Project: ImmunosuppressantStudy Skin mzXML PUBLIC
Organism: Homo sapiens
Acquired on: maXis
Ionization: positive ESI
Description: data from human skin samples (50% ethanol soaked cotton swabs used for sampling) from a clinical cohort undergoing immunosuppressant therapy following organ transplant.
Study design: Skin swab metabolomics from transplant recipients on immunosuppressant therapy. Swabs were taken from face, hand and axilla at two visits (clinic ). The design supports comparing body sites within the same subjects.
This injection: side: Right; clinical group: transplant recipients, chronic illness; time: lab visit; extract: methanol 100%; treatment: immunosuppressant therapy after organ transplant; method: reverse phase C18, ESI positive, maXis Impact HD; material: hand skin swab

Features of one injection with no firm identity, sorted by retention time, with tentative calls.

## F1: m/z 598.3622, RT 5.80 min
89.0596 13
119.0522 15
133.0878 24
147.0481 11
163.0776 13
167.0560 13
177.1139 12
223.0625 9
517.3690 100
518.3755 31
Small ions: 89.0596 C4H9O2+.

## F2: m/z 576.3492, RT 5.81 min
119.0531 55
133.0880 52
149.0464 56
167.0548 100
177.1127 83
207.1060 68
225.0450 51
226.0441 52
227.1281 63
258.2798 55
No annotation.

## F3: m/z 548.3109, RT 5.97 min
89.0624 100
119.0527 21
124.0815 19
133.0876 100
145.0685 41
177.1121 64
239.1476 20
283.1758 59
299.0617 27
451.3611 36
Unknown.

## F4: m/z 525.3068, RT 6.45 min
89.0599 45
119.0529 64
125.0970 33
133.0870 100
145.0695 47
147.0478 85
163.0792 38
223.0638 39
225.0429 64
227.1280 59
Small ions: 125.0970 C8H13O+, 89.0599 C4H9O2+. Often a marker: 89.0599 (polyethylene glycol unit); isomers are possible.

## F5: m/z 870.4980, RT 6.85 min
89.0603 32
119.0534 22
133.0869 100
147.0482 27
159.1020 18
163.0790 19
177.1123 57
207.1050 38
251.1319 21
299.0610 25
Small ions: 89.0603 C4H9O2+. Often a marker: 89.0603 (polyethylene glycol unit); isomers are possible.

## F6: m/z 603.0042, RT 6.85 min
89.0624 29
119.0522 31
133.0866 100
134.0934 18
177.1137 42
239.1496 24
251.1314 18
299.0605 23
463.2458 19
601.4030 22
Unassigned.

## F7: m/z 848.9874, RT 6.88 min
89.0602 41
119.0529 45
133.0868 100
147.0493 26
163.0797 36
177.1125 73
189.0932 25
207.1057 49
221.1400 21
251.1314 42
Small ions: 89.0602 C4H9O2+. Often a marker: 89.0602 (polyethylene glycol unit); isomers are possible.

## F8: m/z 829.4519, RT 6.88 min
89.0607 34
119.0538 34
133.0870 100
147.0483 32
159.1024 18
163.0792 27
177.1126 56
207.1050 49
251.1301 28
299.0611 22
Small ions: 89.0607 C4H9O2+. Often a marker: 89.0607 (polyethylene glycol unit); isomers are possible.
